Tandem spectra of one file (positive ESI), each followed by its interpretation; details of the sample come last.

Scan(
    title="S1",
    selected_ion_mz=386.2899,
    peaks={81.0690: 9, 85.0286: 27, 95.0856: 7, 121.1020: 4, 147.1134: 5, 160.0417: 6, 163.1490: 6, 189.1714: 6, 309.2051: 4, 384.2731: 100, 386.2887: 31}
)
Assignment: Ion formula probably C21H40NO5+. Observed at 316 s.

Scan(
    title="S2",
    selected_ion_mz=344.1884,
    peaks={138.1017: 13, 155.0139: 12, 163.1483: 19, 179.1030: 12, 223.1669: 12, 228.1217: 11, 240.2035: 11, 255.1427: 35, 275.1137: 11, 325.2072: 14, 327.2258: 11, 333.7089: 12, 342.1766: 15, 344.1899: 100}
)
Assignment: Ion formula probably C17H30NO4S+. A better scan would help confirm this. Observed at 316 s.

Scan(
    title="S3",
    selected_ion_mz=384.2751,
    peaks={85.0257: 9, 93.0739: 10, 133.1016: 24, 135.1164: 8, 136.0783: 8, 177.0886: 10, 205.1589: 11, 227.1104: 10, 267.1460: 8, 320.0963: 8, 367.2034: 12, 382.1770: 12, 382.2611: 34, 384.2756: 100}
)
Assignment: Ion formula probably C21H38NO5+. Observed at 319 s.

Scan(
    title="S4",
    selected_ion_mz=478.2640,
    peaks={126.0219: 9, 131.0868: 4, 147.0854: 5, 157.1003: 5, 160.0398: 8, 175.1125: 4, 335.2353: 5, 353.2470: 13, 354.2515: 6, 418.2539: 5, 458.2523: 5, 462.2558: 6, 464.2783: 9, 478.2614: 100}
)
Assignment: Ion formula C26H40NO5S+; adduct and structure open. Likely class: Steroids and steroid derivatives. A better scan would help confirm this. Observed at 319 s.
Assigned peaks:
m/z 126.0219 C2H8NO3S+
m/z 131.0868 C10H11+
m/z 157.1003 C12H13+
m/z 160.0398 C9H6NO2+
m/z 175.1125 C12H15O+
m/z 335.2353 C24H31O+
m/z 478.2614 C26H40NO5S+ precursor

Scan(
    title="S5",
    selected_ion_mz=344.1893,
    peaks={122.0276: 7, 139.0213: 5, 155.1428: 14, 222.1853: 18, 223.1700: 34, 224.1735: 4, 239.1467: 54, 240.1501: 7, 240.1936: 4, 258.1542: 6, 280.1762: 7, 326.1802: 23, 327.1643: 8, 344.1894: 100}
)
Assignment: Ion C17H30NO4S+, likely [M+H]+ of C17H29NO4S; structure open. Observed at 323 s.
Assigned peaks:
m/z 122.0276 C3H8NO2S+
m/z 139.0213 C7H7OS+
m/z 155.1428 C10H19O+
m/z 222.1853 C14H24NO+
m/z 223.1700 C14H23O2+
m/z 239.1467 C14H23OS+
m/z 240.1936 C14H26NO2+
m/z 258.1542 C13H24NO2S+
m/z 326.1802 C17H28NO3S+
m/z 327.1643 C17H27O4S+
m/z 344.1894 C17H30NO4S+ precursor

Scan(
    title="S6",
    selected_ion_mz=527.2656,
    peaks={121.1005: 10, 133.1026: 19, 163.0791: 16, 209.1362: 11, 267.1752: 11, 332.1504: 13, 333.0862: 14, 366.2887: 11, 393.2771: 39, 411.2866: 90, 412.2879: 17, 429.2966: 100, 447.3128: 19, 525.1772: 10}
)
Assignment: Ion formula probably C27H43O8S+. A better scan would help confirm this. Observed at 323 s.
Assigned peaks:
m/z 121.1005 C9H13+
m/z 133.1026 C10H13+
m/z 163.0791 C7H15O2S+
m/z 429.2966 C27H41O4+
m/z 447.3128 C27H43O5+

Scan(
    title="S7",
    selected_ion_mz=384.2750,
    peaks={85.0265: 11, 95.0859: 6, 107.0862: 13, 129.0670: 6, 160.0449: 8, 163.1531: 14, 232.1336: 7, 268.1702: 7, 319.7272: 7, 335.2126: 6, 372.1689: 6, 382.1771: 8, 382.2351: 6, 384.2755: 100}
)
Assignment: Ion formula probably C21H38NO5+. A better scan would help confirm this. Observed at 324 s.

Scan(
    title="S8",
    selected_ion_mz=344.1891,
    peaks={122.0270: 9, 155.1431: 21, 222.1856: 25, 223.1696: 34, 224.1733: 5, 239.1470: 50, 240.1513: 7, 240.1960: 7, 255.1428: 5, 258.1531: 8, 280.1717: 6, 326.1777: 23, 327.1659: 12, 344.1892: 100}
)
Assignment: Ion C17H30NO4S+, likely [M+H]+ of C17H29NO4S; structure open. Observed at 325 s.
Assigned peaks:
m/z 122.0270 C3H8NO2S+
m/z 155.1431 C10H19O+
m/z 222.1856 C14H24NO+
m/z 223.1696 C14H23O2+
m/z 239.1470 C14H23OS+
m/z 240.1960 C14H26NO2+
m/z 255.1428 C14H23O2S+
m/z 258.1531 C13H24NO2S+
m/z 280.1717 C16H26NOS+
m/z 326.1777 C17H28NO3S+
m/z 344.1892 C17H30NO4S+ precursor

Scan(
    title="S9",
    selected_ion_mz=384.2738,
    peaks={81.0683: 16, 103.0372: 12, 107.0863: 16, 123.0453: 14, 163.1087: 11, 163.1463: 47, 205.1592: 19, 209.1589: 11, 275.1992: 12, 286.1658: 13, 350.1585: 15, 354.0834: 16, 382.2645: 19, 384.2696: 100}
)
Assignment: Ion formula probably C21H38NO5+. A better scan would help confirm this. Observed at 325 s.

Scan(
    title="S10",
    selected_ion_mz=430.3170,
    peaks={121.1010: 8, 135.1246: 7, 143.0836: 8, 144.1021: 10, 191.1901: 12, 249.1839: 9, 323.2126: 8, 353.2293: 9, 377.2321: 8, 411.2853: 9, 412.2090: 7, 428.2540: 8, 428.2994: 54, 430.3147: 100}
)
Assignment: Ion formula probably C23H44NO6+. A better scan would help confirm this. Observed at 325 s.

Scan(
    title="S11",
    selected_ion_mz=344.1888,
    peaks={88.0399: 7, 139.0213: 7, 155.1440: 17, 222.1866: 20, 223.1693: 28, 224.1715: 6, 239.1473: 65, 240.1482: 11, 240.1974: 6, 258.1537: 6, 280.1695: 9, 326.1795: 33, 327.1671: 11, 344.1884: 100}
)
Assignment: Ion C17H30NO4S+, likely [M+H]+ of C17H29NO4S; structure open. Observed at 326 s.
Assigned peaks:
m/z 88.0399 C3H6NO2+
m/z 139.0213 C7H7OS+
m/z 155.1440 C10H19O+
m/z 222.1866 C14H24NO+
m/z 223.1693 C14H23O2+
m/z 239.1473 C14H23OS+
m/z 240.1974 C14H26NO2+
m/z 258.1537 C13H24NO2S+
m/z 326.1795 C17H28NO3S+
m/z 344.1884 C17H30NO4S+ precursor

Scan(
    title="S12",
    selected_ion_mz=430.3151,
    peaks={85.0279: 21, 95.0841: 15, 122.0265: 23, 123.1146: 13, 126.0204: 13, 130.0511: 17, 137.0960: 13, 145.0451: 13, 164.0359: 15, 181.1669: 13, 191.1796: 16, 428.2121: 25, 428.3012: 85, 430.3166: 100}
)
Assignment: Ion formula C23H44NO6+; adduct and structure open. A better scan would help confirm this. Observed at 326 s.

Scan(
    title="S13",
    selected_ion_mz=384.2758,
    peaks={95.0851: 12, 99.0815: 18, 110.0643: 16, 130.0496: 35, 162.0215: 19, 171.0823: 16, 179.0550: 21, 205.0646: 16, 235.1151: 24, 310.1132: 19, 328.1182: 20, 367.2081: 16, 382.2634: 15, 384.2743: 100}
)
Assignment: Ion formula probably C21H38NO5+. A better scan would help confirm this. Much of the strong signal is not assigned to this ion. Observed at 326 s.

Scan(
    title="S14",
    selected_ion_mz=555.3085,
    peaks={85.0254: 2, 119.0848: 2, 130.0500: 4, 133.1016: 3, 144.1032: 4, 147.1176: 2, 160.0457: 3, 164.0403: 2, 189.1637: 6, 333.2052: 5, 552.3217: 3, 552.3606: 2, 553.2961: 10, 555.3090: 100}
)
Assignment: By mass alone: 144.1032 C7H14NO2+, 133.1016 C10H13+. Observed at 327 s.

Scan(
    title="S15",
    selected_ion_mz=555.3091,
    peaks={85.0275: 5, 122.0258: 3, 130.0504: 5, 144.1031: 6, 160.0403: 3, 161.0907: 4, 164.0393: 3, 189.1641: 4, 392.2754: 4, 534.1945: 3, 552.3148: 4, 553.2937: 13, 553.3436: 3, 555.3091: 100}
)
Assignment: By mass alone: 161.0907 C6H13N2O3+, 144.1031 C7H14NO2+. Observed at 328 s.

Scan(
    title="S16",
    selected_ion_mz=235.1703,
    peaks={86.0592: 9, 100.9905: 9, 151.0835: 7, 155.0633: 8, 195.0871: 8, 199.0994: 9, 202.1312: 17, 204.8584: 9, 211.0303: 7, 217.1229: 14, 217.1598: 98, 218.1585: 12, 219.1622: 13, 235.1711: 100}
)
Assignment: [M+H]+ of C15H22O2; a weak lead is Valerenic acid, CC(=CC1CCC(C)C2CCC(C)=C12)C(=O)O or something close to it. A better scan would help confirm this. Observed at 329 s.
Ranked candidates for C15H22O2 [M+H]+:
0.39 Valerenic acid, CC(=CC1CCC(C)C2CCC(C)=C12)C(=O)O
0.61 something else
Assigned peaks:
m/z 217.1598 C15H21O+
m/z 235.1711 C15H23O2+ precursor

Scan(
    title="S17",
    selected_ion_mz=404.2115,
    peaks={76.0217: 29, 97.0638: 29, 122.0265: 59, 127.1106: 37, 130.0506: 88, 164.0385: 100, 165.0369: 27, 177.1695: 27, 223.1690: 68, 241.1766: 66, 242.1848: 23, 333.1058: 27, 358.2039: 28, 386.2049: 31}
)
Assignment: Ion formula probably C19H34NO6S+. Observed at 329 s.
Assigned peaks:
m/z 76.0217 C2H6NS+
m/z 97.0638 C6H9O+
m/z 122.0265 C3H8NO2S+
m/z 127.1106 C8H15O+
m/z 130.0506 C5H8NO3+
m/z 164.0385 C5H10NO3S+
m/z 165.0369 C9H9OS+
m/z 223.1690 C14H23O2+
m/z 358.2039 C18H32NO4S+

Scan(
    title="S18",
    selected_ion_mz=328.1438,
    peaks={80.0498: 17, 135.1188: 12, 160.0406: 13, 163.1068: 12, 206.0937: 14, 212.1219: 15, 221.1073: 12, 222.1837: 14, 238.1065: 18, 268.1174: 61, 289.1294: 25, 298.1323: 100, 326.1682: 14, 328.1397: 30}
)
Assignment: Neutral losses: CH2O to 298.1323. By mass alone: 80.0498 C5H6N+. Observed at 330 s.

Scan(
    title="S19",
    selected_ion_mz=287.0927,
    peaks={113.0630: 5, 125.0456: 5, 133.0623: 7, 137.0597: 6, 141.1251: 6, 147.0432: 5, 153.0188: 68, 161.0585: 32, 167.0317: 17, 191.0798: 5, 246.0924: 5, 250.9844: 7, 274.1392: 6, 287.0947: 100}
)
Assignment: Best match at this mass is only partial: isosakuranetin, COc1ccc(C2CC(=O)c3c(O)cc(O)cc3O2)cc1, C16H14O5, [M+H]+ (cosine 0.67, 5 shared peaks). Observed at 331 s.

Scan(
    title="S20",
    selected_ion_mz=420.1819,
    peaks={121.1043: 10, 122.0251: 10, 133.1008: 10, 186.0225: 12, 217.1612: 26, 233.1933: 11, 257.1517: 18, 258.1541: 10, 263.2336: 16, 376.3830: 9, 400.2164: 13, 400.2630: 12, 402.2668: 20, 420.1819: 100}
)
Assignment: Not annotated. Observed at 331 s.

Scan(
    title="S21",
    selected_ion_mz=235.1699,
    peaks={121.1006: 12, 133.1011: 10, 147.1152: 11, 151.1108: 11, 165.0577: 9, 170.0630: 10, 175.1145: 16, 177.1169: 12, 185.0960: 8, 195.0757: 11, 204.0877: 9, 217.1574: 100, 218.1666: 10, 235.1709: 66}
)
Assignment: Ion C15H23O2+, likely [M+H]+ of C15H22O2; structure open. Observed at 332 s.
Ranked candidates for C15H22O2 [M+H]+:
0.08 C=CC1C(C)CC2OC(=O)CCCC=CCC21
0.06 CC1CCC2C(C(=O)O)=CC3CC(C)(C)CC132
0.86 something else
Assigned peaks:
m/z 121.1006 C9H13+
m/z 133.1011 C10H13+
m/z 147.1152 C11H15+
m/z 151.1108 C10H15O+
m/z 217.1574 C15H21O+
m/z 235.1709 C15H23O2+ precursor

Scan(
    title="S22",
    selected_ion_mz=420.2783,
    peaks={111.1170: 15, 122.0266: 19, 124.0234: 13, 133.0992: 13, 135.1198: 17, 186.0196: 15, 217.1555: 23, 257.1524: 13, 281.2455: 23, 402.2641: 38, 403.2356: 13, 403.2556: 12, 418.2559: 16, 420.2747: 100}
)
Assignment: Ion formula probably C24H38NO5+. A better scan would help confirm this. Observed at 332 s.

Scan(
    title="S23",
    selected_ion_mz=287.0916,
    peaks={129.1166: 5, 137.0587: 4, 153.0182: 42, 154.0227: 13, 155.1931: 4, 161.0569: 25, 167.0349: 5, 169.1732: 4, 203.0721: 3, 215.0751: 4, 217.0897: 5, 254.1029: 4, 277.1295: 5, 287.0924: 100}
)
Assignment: [M+H]+ of C16H14O5; a weak lead is isosakuranetin, COc1ccc(C2CC(=O)c3c(O)cc(O)cc3O2)cc1 or something close to it. Observed at 333 s.

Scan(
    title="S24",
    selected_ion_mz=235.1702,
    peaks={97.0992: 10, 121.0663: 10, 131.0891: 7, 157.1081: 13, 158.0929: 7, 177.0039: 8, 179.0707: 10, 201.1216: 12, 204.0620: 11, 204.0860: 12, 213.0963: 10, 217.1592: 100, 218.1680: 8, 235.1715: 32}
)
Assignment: Ion C15H23O2+, likely [M+H]+ of C15H22O2; structure open. Observed at 333 s.
Assigned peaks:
m/z 121.0663 C8H9O+
m/z 217.1592 C15H21O+
m/z 235.1715 C15H23O2+ precursor

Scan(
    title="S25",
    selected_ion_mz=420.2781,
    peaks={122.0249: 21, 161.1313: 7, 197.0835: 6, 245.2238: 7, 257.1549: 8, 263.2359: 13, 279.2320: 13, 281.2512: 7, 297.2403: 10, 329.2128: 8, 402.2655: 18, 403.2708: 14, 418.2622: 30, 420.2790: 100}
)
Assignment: Ion C21H42NO5S+, likely [M+H]+ of C21H41NO5S; structure open. Observed at 334 s.
Assigned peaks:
m/z 122.0249 C6H4NO2+
m/z 161.1313 C12H17+
m/z 197.0835 C7H17O4S+
m/z 245.2238 C18H29+
m/z 257.1549 C14H25O2S+
m/z 263.2359 C18H31O+
m/z 279.2320 C18H31O2+
m/z 297.2403 C18H33O3+
m/z 329.2128 C18H33O3S+
m/z 402.2655 C21H40NO4S+
m/z 420.2790 C21H42NO5S+ precursor

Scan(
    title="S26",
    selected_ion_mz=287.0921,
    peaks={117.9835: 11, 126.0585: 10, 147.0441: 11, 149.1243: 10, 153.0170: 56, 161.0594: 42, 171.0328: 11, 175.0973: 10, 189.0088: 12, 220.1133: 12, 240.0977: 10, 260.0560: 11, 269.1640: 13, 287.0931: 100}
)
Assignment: Ion C16H15O5+, likely [M+H]+ of C16H14O5; structure open. Observed at 334 s.

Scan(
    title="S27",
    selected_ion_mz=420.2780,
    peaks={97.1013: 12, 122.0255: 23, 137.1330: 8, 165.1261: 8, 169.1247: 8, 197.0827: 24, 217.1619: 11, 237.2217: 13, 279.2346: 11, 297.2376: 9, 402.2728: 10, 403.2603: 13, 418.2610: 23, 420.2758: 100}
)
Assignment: Ion formula probably C24H38NO5+. A better scan would help confirm this. Observed at 335 s.

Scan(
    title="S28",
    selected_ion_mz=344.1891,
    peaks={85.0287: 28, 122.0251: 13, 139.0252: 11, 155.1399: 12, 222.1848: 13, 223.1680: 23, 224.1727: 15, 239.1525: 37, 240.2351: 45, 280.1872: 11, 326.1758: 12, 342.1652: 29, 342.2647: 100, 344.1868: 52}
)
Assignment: Ion formula probably C17H30NO4S+. A better scan would help confirm this. Observed at 335 s.

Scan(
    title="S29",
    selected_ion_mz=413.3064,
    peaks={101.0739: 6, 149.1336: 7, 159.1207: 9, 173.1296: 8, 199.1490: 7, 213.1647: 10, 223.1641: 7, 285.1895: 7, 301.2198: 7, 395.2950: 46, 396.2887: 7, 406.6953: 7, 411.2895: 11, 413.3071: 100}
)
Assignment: Ion formula probably C27H41O3+. Observed at 335 s.

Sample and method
Source: Mus musculus
Acquired on: maXis
Preparation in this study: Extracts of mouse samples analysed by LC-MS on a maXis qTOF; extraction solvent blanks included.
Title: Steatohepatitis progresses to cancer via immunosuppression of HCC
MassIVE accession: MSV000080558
